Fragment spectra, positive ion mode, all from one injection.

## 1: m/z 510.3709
89.061 2
95.084 2
109.102 3
119.084 3
123.117 2
133.100 3
135.117 5 C10H15+
142.026 88 C2H9NO4P+
147.117 7 C11H15+
149.132 3
161.132 8 C12H17+
175.146 4
215.180 2
227.201 8
229.194 3
255.233 100
256.236 18
257.231 4
369.352 45
370.356 13
493.373 9
494.377 3
Assignment: Ion formula C29H53NO4P+; adduct and structure open. Likely class: Steroids and steroid derivatives. RT 414 s.

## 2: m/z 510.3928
135.117 2
142.026 35 C2H9NO4P+
147.117 4
161.132 3
175.147 2
227.200 2
255.232 100 C16H31O2+
256.236 17
369.351 19
370.355 5
493.373 13
494.379 4
510.400 9
Assignment: Tentative composition C26H57NO6P+. This scan alone may not settle the call. RT 415 s.

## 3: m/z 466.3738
255.232 100 C16H31O2+
256.235 18
449.348 11 C24H49O7+
450.352 2
466.375 2 C24H52NO7+ (precursor)
Assignment: Tentatively CCCCCCCCCCCCCC(=O)OCCOCCOCCOCCOCCO or a related isomer (C24H48O7, [M+NH4]+). Likely class: Fatty Acyls. RT 416 s.
Ranked candidates for C24H48O7 [M+NH4]+: CCCCCCCCCCCCCC(=O)OCCOCCOCCOCCOCCO, p=67%; other, p=33%

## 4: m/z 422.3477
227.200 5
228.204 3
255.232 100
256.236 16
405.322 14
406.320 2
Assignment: Ion formula C22H48NO6+; adduct and structure open. Some main peaks are unassigned, so the spectrum may be mixed. RT 419 s.

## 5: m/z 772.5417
89.059 3
133.084 3
171.138 100 C10H19O2+
172.142 12
199.132 3
255.234 3
769.498 3
772.545 38 C38H78NO14+ (precursor)
Assignment: Tentatively CCCCCCCC(=O)OCCOCCOCCOCCOCCOCCOCCOCCOCCOCCOCCOC(=O)CCCCCCC or a related isomer (C38H74O14, [M+NH4]+). This scan alone may not settle the call. RT 420 s.
Ranked candidates for C38H74O14 [M+NH4]+: CCCCCCCC(=O)OCCOCCOCCOCCOCCOCCOCCOCCOCCOCCOCCOC(=O)CCCCCCC, p=23%; CCCCCCCCCC(=O)OCCOCCOCCOCCOCCOCCOCCOCCOCCOCCOCCOC(=O)CCCCC, p=19%; CCCCCCCC(=O)OCCOCCOCCOCCOCCOCCOCCOCCOCCOCCOCCOC(=O)C(CC)CCCC, p=11%; CCCCC(CC)C(=O)OCCOCCOCCOCCOCCOCCOCCOCCOCCOCCOCCOC(=O)C(CC)CCCC, p=4%; other, p=43%

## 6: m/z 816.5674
133.085 5 C6H13O3+
171.138 100 C10H19O2+
172.140 9
199.169 6 C12H23O2+
200.172 2
215.165 3
812.443 3
813.507 2
816.568 31 C40H82NO15+ (precursor)
Assignment: Likely formula C40H78O15 ([M+NH4]+, ion C40H82NO15+). Another ion of the same compound would help confirm this. RT 421 s.

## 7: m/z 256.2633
88.073 2
97.100 1 C7H13+
102.091 2 C5H12NO+
116.107 1 C6H14NO+
173.172 1
174.204 1
256.264 100 C16H34NO+ (precursor)
Assignment: Likely Palmitamide, CCCCCCCCCCCCCCCC(N)=O or a close isomer (C16H33NO, [M+H]+). RT 421 s.
Ranked candidates for C16H33NO [M+H]+: Palmitamide, CCCCCCCCCCCCCCCC(N)=O, p=75%; other, p=25%

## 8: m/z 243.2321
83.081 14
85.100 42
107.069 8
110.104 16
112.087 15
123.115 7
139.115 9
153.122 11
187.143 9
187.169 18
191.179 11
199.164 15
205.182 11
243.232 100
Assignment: Tentative composition C15H31O2+. RT 430 s.

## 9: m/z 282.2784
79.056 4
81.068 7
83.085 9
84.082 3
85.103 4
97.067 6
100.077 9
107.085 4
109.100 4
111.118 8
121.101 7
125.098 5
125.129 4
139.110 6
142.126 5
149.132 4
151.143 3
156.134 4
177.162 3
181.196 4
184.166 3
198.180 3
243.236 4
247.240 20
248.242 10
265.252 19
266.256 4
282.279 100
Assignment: Tentative composition C18H36NO+. RT 432 s.

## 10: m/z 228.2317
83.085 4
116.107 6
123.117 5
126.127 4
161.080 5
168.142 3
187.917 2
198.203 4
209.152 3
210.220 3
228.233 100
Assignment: Tentative composition C14H30NO+. RT 432 s.

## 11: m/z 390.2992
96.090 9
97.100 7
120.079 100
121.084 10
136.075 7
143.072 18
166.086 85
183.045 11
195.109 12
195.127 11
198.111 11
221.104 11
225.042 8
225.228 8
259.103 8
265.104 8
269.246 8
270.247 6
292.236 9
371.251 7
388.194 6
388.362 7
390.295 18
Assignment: Tentative composition C24H40NO3+. RT 433 s.

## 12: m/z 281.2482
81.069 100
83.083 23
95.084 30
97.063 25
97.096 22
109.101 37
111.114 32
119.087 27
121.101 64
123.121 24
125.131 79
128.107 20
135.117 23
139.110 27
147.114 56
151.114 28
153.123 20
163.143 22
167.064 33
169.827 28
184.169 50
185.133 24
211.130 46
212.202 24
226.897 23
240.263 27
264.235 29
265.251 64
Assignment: Tentative composition C18H33O2+. Some main peaks are unassigned, so the spectrum may be mixed. RT 435 s.

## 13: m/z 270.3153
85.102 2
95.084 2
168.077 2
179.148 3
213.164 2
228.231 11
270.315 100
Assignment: Tentative composition C18H40N+. RT 436 s.

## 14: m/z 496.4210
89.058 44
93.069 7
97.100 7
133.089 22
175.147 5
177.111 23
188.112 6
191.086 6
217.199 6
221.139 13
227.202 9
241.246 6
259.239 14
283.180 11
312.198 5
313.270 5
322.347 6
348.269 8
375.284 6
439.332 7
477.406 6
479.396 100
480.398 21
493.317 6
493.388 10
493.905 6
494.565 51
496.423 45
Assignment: Tentative composition C26H58NO7+. This scan alone may not settle the call. RT 436 s.

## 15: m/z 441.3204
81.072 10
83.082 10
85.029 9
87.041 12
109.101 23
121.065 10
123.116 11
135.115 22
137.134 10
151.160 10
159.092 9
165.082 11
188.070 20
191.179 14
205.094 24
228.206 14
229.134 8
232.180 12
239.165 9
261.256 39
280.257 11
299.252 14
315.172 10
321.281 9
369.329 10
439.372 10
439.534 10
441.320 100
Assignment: Tentative composition C25H45O6+. RT 436 s.

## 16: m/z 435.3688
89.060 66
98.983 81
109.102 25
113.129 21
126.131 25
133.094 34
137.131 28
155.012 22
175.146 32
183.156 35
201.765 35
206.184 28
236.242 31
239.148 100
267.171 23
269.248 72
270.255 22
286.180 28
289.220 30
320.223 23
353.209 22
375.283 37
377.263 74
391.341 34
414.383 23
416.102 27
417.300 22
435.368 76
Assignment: Tentative composition C24H51O6+. This scan alone may not settle the call. Some main peaks are unassigned, so the spectrum may be mixed. RT 437 s.

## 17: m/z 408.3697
83.085 5 C6H11+
85.102 6 C6H13+
89.058 17
90.064 7
107.088 6
118.086 4
125.097 4
127.113 7
129.057 6
133.084 20
138.095 7
195.125 19
234.208 5
287.275 5
290.164 5
294.315 5 C20H40N+
295.158 6
304.289 4
305.231 5
349.272 5
363.309 4
365.367 5
390.364 4
391.341 100 C22H47O5+
392.342 8
393.357 5
406.198 4
408.364 13 C22H50NO5+ (precursor)
Assignment: Tentative composition C22H50NO5+. This scan alone may not settle the call. RT 439 s.
Ranked candidates for C22H46O5 [M+NH4]+: 2-[2-[2-(2-tetradecoxyethoxy)ethoxy]ethoxy]ethanol, CCCCCCCCCCCCCCOCCOCCOCCOCCO, p=24%; other, p=76%

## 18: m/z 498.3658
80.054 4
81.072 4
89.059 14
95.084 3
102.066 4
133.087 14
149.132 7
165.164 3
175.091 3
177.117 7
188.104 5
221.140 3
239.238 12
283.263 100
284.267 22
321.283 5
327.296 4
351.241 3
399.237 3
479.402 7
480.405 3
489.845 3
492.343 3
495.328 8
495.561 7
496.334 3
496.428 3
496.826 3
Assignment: Low-mass fragments fit 149.132 C11H17+, 89.059 C4H9O2+. RT 441 s.

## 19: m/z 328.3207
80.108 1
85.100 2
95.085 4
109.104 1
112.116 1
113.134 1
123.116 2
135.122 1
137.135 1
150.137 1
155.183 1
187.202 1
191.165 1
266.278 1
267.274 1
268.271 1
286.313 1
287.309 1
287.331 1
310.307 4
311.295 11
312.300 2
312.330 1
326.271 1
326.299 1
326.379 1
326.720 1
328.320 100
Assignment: Ion formula C20H42NO2+; adduct and structure open. RT 442 s.

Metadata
Source: Homo sapiens
Instrument: maXis
Preparation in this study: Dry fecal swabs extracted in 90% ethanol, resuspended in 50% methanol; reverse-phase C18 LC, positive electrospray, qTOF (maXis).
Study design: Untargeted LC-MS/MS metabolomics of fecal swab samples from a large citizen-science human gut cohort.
Material: feces
Extract: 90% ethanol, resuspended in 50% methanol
Data set: AmericanGut3K dataset
